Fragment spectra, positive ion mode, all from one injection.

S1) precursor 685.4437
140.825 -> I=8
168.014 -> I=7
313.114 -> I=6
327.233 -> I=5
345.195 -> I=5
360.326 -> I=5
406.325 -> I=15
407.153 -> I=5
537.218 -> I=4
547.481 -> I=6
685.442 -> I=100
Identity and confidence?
Ion formula probably C42H63NaO4P+. Another ion of the same compound would help confirm this. Elutes at 392 s.
Peaks:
  547.481 C39H63O+
  685.442 precursor

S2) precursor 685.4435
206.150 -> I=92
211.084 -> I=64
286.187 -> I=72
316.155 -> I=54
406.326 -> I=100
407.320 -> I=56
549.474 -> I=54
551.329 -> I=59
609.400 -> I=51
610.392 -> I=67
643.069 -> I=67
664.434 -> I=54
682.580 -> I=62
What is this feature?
[M+Na]+ of C42H63O4P; best candidate, uncertain: Tris(2,4-di-tert-butylphenyl)phosphate, CC(C)(C)c1ccc(OP(=O)(Oc2ccc(C(C)(C)C)cc2C(C)(C)C)Oc2ccc(C(C)(C)C)cc2C(C)(C)C)c(C(C)(C)C)c1. Another ion of the same compound would help confirm this. Elutes at 386 s.

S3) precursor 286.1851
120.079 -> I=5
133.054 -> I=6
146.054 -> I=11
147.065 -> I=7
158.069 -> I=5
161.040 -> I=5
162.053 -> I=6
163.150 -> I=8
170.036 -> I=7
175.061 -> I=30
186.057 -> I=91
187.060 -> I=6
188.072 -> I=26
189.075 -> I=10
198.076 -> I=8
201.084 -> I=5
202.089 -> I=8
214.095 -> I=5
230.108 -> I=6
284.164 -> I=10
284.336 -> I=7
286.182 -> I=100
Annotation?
Reads as calcium adduct ion (CaC17H28N+). Elutes at 369 s.

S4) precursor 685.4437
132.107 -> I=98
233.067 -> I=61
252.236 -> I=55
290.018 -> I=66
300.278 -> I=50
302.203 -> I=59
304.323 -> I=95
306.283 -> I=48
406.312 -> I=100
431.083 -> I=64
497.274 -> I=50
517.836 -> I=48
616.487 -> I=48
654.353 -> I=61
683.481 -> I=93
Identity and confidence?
Ion formula probably C42H63NaO4P+. Another ion of the same compound would help confirm this. Elutes at 394 s.

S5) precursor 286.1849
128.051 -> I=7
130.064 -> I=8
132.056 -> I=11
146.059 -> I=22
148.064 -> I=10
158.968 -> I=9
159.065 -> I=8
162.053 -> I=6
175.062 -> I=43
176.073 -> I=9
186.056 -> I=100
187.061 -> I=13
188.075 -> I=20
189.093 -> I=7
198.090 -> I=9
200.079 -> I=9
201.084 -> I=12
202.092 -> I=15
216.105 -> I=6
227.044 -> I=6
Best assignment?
Reads as calcium adduct ion (CaC17H28N+). Elutes at 398 s.

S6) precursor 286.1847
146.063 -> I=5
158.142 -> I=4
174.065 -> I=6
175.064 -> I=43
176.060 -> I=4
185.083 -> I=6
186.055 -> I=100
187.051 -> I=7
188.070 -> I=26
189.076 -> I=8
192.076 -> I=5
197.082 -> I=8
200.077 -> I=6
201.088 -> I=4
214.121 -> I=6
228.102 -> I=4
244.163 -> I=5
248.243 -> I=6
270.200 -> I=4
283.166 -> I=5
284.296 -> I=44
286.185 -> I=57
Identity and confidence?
Reads as calcium adduct ion (CaC15H29NNa+). A better scan would help confirm this. Elutes at 390 s.

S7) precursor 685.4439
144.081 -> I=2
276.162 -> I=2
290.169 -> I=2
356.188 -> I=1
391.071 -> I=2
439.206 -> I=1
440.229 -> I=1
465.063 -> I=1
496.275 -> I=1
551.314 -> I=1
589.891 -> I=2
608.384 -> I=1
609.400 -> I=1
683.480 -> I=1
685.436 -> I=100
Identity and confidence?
Ion formula probably C42H63NaO4P+. Another ion of the same compound would help confirm this. Elutes at 405 s.

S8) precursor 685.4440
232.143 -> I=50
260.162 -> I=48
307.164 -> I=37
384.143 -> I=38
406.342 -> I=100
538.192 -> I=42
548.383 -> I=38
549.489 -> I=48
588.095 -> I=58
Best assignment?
Ion formula probably C42H63NaO4P+. Another ion of the same compound would help confirm this. Elutes at 384 s.

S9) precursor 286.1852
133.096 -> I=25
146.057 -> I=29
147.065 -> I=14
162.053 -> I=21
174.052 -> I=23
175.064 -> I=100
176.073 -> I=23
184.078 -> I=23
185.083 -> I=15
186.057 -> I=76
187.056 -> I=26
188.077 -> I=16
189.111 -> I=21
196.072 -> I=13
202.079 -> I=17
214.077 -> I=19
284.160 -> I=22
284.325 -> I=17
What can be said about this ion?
Reads as calcium adduct ion (CaC15H29NNa+). A better scan would help confirm this. Elutes at 409 s.

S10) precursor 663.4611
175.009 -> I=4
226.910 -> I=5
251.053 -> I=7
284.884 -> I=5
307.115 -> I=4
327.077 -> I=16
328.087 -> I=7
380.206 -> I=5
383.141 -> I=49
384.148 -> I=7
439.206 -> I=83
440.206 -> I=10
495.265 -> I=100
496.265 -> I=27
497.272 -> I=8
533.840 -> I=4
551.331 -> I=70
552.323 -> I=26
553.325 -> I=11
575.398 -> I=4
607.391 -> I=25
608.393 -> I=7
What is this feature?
Ion formula probably C42H64O4P+. A better scan would help confirm this. Elutes at 409 s.
Peaks:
  383.141 C22H24O4P+
  439.206 C26H32O4P+
  495.265 C30H40O4P+
  551.331 C34H48O4P+
  607.391 C38H56O4P+ (C4H8 lost)
Chance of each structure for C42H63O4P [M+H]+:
  Tris(2,4-di-tert-butylphenyl)phosphate, CC(C)(C)c1ccc(OP(=O)(Oc2ccc(C(C)(C)C)cc2C(C)(C)C)Oc2ccc(C(C)(C)C)cc2C(C)(C)C)c(C(C)(C)C)c1: 0.10
  tris(2,6-ditert-butylphenyl) phosphate, CC(C)(C)c1cccc(C(C)(C)C)c1OP(=O)(Oc1c(C(C)(C)C)cccc1C(C)(C)C)Oc1c(C(C)(C)C)cccc1C(C)(C)C: 0.03
  tris(2,5-ditert-butylphenyl) phosphate, CC(C)(C)c1ccc(C(C)(C)C)c(OP(=O)(Oc2cc(C(C)(C)C)ccc2C(C)(C)C)Oc2cc(C(C)(C)C)ccc2C(C)(C)C)c1: 0.03
  none of these: 0.84

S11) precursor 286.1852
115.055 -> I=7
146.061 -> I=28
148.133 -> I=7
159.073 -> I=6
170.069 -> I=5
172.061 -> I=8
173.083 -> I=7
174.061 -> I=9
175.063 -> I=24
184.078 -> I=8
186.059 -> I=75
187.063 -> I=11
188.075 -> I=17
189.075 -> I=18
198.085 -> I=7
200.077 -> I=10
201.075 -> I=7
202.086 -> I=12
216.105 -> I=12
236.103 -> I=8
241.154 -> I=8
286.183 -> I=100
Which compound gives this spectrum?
Reads as calcium adduct ion (CaC17H28N+). Elutes at 371 s.

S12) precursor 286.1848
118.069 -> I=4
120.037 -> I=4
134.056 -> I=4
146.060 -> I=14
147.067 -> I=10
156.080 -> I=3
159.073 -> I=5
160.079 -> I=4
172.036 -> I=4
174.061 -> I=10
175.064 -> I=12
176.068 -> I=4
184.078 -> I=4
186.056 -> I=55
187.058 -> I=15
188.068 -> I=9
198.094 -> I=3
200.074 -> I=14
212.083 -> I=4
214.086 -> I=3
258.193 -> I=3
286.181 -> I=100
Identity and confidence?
Reads as calcium adduct ion (CaC17H28N+). A better scan would help confirm this. Elutes at 378 s.

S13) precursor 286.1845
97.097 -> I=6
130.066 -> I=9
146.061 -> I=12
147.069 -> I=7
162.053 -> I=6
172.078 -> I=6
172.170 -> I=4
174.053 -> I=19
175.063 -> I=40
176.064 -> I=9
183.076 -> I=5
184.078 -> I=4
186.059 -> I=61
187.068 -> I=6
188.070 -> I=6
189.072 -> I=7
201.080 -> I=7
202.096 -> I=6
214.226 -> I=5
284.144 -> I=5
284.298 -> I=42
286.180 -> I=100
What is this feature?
Reads as calcium adduct ion (CaC15H29NNa+). A better scan would help confirm this. Elutes at 393 s.

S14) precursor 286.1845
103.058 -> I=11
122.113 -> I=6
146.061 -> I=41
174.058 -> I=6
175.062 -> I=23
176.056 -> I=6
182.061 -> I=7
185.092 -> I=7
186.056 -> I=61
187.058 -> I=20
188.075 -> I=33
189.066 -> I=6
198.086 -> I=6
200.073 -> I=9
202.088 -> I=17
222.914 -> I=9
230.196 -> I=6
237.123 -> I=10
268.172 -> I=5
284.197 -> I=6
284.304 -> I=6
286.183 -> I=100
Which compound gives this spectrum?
Reads as calcium adduct ion (CaC17H28N+). Elutes at 396 s.

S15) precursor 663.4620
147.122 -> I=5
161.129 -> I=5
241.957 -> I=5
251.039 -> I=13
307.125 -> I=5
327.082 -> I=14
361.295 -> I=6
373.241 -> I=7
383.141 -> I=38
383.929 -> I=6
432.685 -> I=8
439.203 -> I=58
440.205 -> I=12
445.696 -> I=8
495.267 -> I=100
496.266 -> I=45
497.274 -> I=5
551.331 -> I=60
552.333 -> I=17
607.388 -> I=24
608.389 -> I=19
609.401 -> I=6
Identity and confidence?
Likely Tris(2,4-di-tert-butylphenyl)phosphate, CC(C)(C)c1ccc(OP(=O)(Oc2ccc(C(C)(C)C)cc2C(C)(C)C)Oc2ccc(C(C)(C)C)cc2C(C)(C)C)c(C(C)(C)C)c1 (C42H63O4P, [M+H]+). Class: Organic phosphoric acids and derivatives. Elutes at 407 s.
Peaks:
  383.141 C22H24O4P+
  439.203 C26H32O4P+
  495.267 C30H40O4P+
  551.331 C34H48O4P+
  607.388 C38H56O4P+ (C4H8 lost)
  609.401 C38H58O4P+ (C4H6 lost)
Chance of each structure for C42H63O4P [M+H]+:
  Tris(2,4-di-tert-butylphenyl)phosphate, CC(C)(C)c1ccc(OP(=O)(Oc2ccc(C(C)(C)C)cc2C(C)(C)C)Oc2ccc(C(C)(C)C)cc2C(C)(C)C)c(C(C)(C)C)c1: 0.82
  none of these: 0.18

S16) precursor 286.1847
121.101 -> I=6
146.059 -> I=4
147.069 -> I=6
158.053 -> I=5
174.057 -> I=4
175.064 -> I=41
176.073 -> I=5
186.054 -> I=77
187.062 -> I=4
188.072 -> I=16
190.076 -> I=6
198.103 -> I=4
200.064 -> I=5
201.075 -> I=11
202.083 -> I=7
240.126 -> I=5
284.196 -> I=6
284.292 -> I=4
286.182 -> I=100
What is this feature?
Reads as calcium adduct ion (CaC15H29NNa+). Elutes at 388 s.

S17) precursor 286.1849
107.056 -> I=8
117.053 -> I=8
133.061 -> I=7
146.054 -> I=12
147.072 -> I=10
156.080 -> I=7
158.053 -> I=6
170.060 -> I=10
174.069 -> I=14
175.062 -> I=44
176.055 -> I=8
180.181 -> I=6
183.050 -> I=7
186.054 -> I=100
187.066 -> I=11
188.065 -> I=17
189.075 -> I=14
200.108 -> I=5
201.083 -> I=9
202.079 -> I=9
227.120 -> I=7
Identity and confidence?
Reads as calcium adduct ion (CaC15H29NNa+). A better scan would help confirm this. Elutes at 361 s.

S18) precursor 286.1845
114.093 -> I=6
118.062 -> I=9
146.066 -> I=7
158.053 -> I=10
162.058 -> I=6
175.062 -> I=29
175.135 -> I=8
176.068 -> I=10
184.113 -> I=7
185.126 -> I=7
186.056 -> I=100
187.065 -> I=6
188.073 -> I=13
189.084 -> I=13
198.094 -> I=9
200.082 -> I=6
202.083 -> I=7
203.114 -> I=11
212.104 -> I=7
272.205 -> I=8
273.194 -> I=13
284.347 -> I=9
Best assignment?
Reads as calcium adduct ion (CaC15H29NNa+). A better scan would help confirm this. Elutes at 380 s.

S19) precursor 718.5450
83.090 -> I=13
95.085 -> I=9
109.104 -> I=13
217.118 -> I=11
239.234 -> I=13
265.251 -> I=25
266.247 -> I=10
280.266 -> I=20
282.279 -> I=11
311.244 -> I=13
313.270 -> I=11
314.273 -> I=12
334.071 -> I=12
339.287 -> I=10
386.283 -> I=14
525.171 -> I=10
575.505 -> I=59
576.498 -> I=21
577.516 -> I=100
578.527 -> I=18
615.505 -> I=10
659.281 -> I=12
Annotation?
Ion formula probably C39H77NO8P+. Class: Glycerophospholipids. Elutes at 376 s.
Peaks:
  95.085 C7H11+
  239.234 C16H31O+
  265.251 C18H33O+
  266.247 C17H32NO+
  280.266 C18H34NO+
  282.279 C18H36NO+
  339.287 C21H39O3+
  575.505 C37H67O4+
  576.498 C36H66NO4+
  577.516 C37H69O4+
  578.527 C33H73NO4P+

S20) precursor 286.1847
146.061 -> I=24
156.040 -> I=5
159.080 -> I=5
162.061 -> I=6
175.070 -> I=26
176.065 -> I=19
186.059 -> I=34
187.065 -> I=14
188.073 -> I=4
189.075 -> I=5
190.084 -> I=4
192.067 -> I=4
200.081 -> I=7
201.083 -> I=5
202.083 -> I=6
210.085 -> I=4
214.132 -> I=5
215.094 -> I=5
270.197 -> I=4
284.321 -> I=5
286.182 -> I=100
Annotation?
Reads as calcium adduct ion (CaC17H28N+). A better scan would help confirm this. Elutes at 401 s.

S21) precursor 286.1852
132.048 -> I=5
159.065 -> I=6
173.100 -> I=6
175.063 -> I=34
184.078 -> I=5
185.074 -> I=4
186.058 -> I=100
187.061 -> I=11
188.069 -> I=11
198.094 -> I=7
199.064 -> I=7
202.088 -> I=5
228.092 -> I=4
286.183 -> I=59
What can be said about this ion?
Reads as calcium adduct ion (CaC15H29NNa+). Elutes at 407 s.

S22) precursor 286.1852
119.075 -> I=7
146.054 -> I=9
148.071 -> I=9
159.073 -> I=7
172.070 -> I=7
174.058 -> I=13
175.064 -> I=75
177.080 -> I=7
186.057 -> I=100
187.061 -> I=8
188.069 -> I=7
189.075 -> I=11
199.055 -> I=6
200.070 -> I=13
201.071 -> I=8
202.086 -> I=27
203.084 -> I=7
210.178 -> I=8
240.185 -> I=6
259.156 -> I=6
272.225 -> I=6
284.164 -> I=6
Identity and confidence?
Reads as calcium adduct ion (CaC15H29NNa+). Elutes at 359 s.

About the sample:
Species: Pseudomonas aeruginosa
Mass spectrometer: microTOF LC
Sample metadata: genotype: transposon insertion mutant from library; strain: PA14; extract: ethyl acetate/methanol
Project: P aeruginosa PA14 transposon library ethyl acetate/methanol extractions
Keywords: proteomics
